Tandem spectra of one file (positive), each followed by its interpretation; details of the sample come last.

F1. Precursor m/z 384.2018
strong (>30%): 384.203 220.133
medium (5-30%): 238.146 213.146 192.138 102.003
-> Tentative composition C19H30NO7+. (p = 0.73). Retention 155 s.
Peaks:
- m/z 192.138 C12H18NO+ (loss of C7H12O6)
- m/z 220.133 C13H18NO2+ (loss of C6H12O5)
- m/z 384.203 precursor

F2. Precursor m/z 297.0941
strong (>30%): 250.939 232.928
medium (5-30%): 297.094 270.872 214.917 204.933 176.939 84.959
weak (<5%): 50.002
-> Reads as inorganic or metal-containing ion. (p = 0.80). Retention 155 s.

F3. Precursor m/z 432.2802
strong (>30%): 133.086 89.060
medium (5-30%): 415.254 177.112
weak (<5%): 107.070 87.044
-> Likely Nonaethylene glycol, OCCOCCOCCOCCOCCOCCOCCOCCOCCO (C18H38O10, [M+NH4]+). Class: Organooxygen compounds. (p = 0.88). Retention 157 s.
Peaks:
- m/z 89.060 C4H9O2+ from *CCOCCO
- m/z 133.086 C6H13O3+ from *CCOCCOCCO
- m/z 177.112 C8H17O4+ from *CCOCCOCCOCCO
- m/z 415.254 C18H39O10+ (loss of NH3)
Structure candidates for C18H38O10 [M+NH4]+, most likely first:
- Nonaethylene glycol, OCCOCCOCCOCCOCCOCCOCCOCCOCCO (0.88)
- other (0.12)

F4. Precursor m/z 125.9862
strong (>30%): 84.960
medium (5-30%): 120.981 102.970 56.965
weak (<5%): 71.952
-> Reads as calcium adduct ion (CaC3H4NO2+). (p = 0.65). Retention 159 s.

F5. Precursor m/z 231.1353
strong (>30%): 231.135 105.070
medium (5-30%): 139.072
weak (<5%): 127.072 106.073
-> Tentatively 2-N-[(2-methylphenyl)methyl]-1,3,5-triazine-2,4,6-triamine, Cc1ccccc1CNc1nc(N)nc(N)n1 (C11H14N6, [M+H]+). (p = 0.51). Retention 161 s.
Structure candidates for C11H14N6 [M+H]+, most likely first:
- 2-N-[(2-methylphenyl)methyl]-1,3,5-triazine-2,4,6-triamine, Cc1ccccc1CNc1nc(N)nc(N)n1 (0.51)
- 2-N-[(4-methylphenyl)methyl]-1,3,5-triazine-2,4,6-triamine, Cc1ccc(CNc2nc(N)nc(N)n2)cc1 (0.04)
- other (0.45)

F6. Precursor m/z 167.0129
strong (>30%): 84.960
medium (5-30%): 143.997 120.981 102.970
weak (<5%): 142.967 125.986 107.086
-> Reads as inorganic or metal-containing ion. (p = 0.80). Retention 164 s.

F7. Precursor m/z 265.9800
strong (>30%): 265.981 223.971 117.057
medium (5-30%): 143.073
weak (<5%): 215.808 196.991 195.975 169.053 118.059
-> Ion C11H9BrNO2+, likely [M+H]+ of C11H8BrNO2; structure open. (p = 0.73). Retention 164 s.
Peaks:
- m/z 117.057 C8H7N+•
- m/z 143.073 C10H9N+•
- m/z 223.971 C9H7BrNO+ (loss of C2H2O)
- m/z 265.981 precursor

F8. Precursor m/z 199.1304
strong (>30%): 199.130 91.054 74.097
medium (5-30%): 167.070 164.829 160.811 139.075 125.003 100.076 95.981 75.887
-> Tentative composition C14H16N+. The selected precursor is its M+1 isotope peak. Retention 165 s.

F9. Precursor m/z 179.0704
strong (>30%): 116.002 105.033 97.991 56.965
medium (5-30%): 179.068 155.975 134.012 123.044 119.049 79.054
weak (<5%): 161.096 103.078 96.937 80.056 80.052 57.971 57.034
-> Tentative composition C10H11O3+. The call may need more than this one scan. Much of the strong signal is not assigned to this ion. Retention 166 s.

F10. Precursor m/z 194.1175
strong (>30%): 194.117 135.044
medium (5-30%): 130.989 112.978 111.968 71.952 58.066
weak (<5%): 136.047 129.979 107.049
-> Ion C11H16NO2+, likely [M]+ of C11H16NO2; structure open. (p = 0.81). Retention 167 s.
Peaks:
- m/z 58.066 C3H8N+ (loss of C8H8O2)
- m/z 107.049 C7H7O+ (loss of C4H9NO)
- m/z 135.044 C8H7O2+ (loss of C3H9N)
- m/z 194.117 precursor
Structure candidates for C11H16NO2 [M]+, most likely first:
- (4-carboxyphenyl)methyl-trimethylazanium, C[N+](C)(C)Cc1ccc(C(=O)O)cc1 (0.48)
- (3-carboxyphenyl)methyl-trimethylazanium, C[N+](C)(C)Cc1cccc(C(=O)O)c1 (0.03)
- other (0.49)

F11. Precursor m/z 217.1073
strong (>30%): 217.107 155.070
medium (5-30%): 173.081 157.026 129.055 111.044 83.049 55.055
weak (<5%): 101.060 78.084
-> Ion C10H17O5+, likely [M+H]+ of C10H16O5; structure open. (p = 0.81). Retention 167 s.
Peaks:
- m/z 55.055 C4H7+ (loss of C6H10O5)
- m/z 83.049 C5H7O+ (loss of C5H10O4)
- m/z 101.060 C5H9O2+ (loss of C5H8O3)
- m/z 111.044 C6H7O2+ (loss of C4H10O3)
- m/z 129.055 C6H9O3+ (loss of C4H8O2)
- m/z 155.070 C8H11O3+ (loss of C2H6O2)
- m/z 173.081 C8H13O4+ (loss of C2H4O)
- m/z 217.107 precursor
Structure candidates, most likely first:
- Lactone G (AA-DEG), O=C1CCCCC(=O)OCCOCCO1 as [M+H]+ (0.30)
- bis(2-hydroxyethyl) hexanedioate, O=C(CCCCC(=O)OCCO)OCCO as [M+H-H2O]+ (0.17)
- other (0.53)

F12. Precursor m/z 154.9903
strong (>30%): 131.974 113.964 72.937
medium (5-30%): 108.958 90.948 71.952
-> Reads as inorganic or metal-containing ion. (p = 0.80). Retention 169 s.

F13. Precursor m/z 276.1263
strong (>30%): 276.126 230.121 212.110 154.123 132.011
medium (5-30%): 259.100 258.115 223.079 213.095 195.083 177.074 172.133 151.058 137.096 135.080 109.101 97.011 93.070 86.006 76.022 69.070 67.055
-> Tentatively 2-(7-carboxyheptyl)-1,3-thiazolidine-4-carboxylic acid, O=C(O)CCCCCCCC1NC(C(=O)O)CS1 (C12H21NO4S, [M+H]+). Class: Carboxylic acids and derivatives. (p = 0.68). Retention 169 s.
Peaks:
- m/z 67.055 C5H7+
- m/z 69.070 C5H9+
- m/z 76.022 C2H6NS+
- m/z 86.006 C3H4NS+ (loss of C9H18O4)
- m/z 93.070 C7H9+ (loss of C5H13NO4S)
- m/z 97.011 C5H5S+ (loss of C7H17NO4)
- m/z 109.101 C8H13+ (loss of C4H9NO4S)
- m/z 132.011 C4H6NO2S+ (loss of C8H16O2)
- m/z 135.080 C9H11O+ (loss of C3H11NO3S)
- m/z 137.096 C9H13O+ (loss of C3H9NO3S)
- m/z 151.058 C9H11S+ (loss of C3H11NO4)
- m/z 154.123 C9H16NO+ (loss of C3H6O3S)
- m/z 172.133 C9H18NO2+ (loss of C3H4O2S)
- m/z 177.074 C11H13S+ (loss of CH9NO4)
- m/z 212.110 C11H18NOS+ (loss of CH2O2 + H2O)
- m/z 213.095 C11H17O2S+ (loss of CH5NO2)
- m/z 223.079 C12H15O2S+ (loss of 2 H2O + NH3)
- m/z 230.121 C11H20NO2S+ (loss of CH2O2)
- m/z 259.100 C12H19O4S+ (loss of NH3)
- m/z 276.126 precursor
Structure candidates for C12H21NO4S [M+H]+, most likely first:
- 2-(7-carboxyheptyl)-1,3-thiazolidine-4-carboxylic acid, O=C(O)CCCCCCCC1NC(C(=O)O)CS1 (0.68)
- other (0.32)

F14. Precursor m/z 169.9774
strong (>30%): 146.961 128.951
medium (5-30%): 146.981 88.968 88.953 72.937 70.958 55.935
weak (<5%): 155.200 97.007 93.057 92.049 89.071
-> Reads as inorganic or metal-containing ion. (p = 0.80). Retention 174 s.

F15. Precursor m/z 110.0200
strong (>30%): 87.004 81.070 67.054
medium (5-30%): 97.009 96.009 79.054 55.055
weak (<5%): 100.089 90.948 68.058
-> Unknown. Retention 184 s.

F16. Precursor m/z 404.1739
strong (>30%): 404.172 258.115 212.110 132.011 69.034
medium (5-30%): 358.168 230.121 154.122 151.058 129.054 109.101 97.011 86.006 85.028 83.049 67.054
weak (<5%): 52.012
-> Mass differences fit CH2O2 to 358.168, C6H10O4 to 258.115. Candidate ion formulas, none certain: C18H30NO7S+ (score 0.90, explains 97%). If right, neutral C18H29NO7S, [M+H]+. If C18H30NO7S+: fragments: 358.168 C17H28NO5S+, 258.115 C12H20NO3S+, 230.121 C11H20NO2S+, 212.110 C11H18NOS+, 154.122 C9H16NO+, 151.058 C9H11S+, 132.011 C4H6NO2S+, 129.054 C6H9O3+, 109.101 C8H13+, 97.011 C5H5S+, 86.006 C3H4NS+, 85.028 C4H5O2+, 83.049 C5H7O+, 69.034 C4H5O+, 67.054 C5H7+. Retention 187 s.

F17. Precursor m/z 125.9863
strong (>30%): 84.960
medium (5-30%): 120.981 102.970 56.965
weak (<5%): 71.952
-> Reads as calcium adduct ion (CaC3H4NO2+). (p = 0.65). Retention 189 s.

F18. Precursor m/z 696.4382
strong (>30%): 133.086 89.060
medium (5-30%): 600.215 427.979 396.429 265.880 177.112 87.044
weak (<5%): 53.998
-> Likely HO-PEG15-OH, OCCOCCOCCOCCOCCOCCOCCOCCOCCOCCOCCOCCOCCOCCOCCO (C30H62O16, [M+NH4]+). (p = 0.88). Retention 191 s.
Peaks:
- m/z 87.044 C4H7O2+
- m/z 89.060 C4H9O2+ from *CCOCCO
- m/z 133.086 C6H13O3+ from *CCOCCOCCO
- m/z 177.112 C8H17O4+ from *CCOCCOCCOCCO
Structure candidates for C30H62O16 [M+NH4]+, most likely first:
- HO-PEG15-OH, OCCOCCOCCOCCOCCOCCOCCOCCOCCOCCOCCOCCOCCOCCOCCO (0.88)
- other (0.12)

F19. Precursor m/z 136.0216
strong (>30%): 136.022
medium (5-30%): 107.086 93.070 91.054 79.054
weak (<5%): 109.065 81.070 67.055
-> Unassigned. Retention 193 s.

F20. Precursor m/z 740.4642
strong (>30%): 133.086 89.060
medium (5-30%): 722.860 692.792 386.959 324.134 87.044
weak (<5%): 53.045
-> Likely HO-PEG16-OH, OCCOCCOCCOCCOCCOCCOCCOCCOCCOCCOCCOCCOCCOCCOCCOCCO (C32H66O17, [M+NH4]+). (p = 0.82). Retention 195 s.
Peaks:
- m/z 87.044 C4H7O2+
- m/z 89.060 C4H9O2+ from *CCOCCO
- m/z 133.086 C6H13O3+ from *CCOCCOCCO
Structure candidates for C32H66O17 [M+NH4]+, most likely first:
- HO-PEG16-OH, OCCOCCOCCOCCOCCOCCOCCOCCOCCOCCOCCOCCOCCOCCOCCOCCO (0.82)
- other (0.18)

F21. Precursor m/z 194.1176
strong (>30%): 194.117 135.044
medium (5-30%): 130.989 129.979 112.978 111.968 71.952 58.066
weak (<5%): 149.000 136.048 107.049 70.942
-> Ion C11H16NO2+, likely [M]+ of C11H16NO2; structure open. (p = 0.81). Retention 197 s.
Peaks:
- m/z 58.066 C3H8N+ (loss of C8H8O2)
- m/z 135.044 C8H7O2+ (loss of C3H9N)
- m/z 194.117 precursor
Structure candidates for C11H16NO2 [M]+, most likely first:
- (4-carboxyphenyl)methyl-trimethylazanium, C[N+](C)(C)Cc1ccc(C(=O)O)cc1 (0.48)
- (3-carboxyphenyl)methyl-trimethylazanium, C[N+](C)(C)Cc1cccc(C(=O)O)c1 (0.03)
- other (0.49)

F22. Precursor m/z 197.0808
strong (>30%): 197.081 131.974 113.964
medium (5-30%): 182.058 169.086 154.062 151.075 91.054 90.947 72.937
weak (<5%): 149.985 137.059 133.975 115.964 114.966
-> Ion C10H13O4+, likely [M+H]+ of C10H12O4; structure open. Much of the strong signal is not assigned to this ion. Retention 198 s.

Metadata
Source: Homo sapiens
Instrument: Q Exactive
This injection: clinical group: sleep deprivation; method: C18 positive mode Q Exactive; material: blood plasma; extract: methanol-water (4:1); sampling clock time: 11:15; time: Visit2
Data set: ONR Primary - Human-Plasma
